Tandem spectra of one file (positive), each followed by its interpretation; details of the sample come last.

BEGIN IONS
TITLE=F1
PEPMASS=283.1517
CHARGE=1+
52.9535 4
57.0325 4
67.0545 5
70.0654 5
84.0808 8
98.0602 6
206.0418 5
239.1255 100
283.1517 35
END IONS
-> Low-mass fragments fit 98.0602 C5H8NO+, 84.0808 C5H10N+, 70.0654 C4H8N+. No formula scored well. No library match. RT = 2.4 min

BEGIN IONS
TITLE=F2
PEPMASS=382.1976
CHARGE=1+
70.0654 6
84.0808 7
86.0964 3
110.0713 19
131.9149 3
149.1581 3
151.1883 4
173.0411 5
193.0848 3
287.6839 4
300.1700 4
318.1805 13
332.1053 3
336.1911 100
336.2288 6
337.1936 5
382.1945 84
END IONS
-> Ranked ion formulas (unconfirmed): C18H28N3O6+ (64% of fragment height). Top candidate: [M+H]+ of C18H27N3O6. Under C18H28N3O6+: peaks explained: 336.1911 C17H26N3O4+, 318.1805 C17H24N3O3+, 300.1700 C17H22N3O2+, 110.0713 C5H8N3+, 84.0808 C5H10N+, 70.0654 C4H8N+. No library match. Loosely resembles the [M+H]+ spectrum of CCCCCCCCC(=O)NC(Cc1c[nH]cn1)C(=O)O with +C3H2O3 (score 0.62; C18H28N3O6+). RT = 2.4 min

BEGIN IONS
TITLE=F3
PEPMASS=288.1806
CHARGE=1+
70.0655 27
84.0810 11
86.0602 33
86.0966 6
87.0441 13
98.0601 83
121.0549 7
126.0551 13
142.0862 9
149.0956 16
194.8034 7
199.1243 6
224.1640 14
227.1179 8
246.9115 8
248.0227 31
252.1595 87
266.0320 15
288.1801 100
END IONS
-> Likely formula C14H25NO5 ([M+H]+, ion C14H26NO5+). Confidence 0.83. RT = 2.4 min.
Peaks: 70.0655 = C4H8N+ | 84.0810 = C5H10N+ | 86.0602 = C4H8NO+ | 86.0966 = C5H12N+ | 87.0441 = C4H7O2+ | 98.0601 = C5H8NO+ loss of C9H18O4 | 126.0551 = C6H8NO2+ loss of C8H18O3 | 142.0862 = C7H12NO2+ loss of C7H14O3 | 149.0956 = C10H13O+ loss of C4H13NO4 | 224.1640 = C13H22NO2+ loss of CH2O2 + H2O | 252.1595 = C14H22NO3+ loss of 2 H2O | 288.1801 = C14H26NO5+ precursor

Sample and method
Source: Mus musculus
Acquired on: Q Exactive
Study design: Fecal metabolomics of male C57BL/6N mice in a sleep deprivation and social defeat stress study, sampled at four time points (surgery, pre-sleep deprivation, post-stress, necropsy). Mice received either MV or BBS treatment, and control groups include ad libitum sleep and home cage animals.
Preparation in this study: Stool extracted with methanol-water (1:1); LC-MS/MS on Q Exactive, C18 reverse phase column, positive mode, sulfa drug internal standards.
Sample metadata: treatment: MV; method: C18 reverse phase, positive mode, Q Exactive; sleep: ad libitum; latitude and longitude as deposited: 42.06 N, 87.67 W; material: stool; strain: C57BL/6N; extract: methanol-water (1:1); time: surgery
Project: ONR Primary - Stool
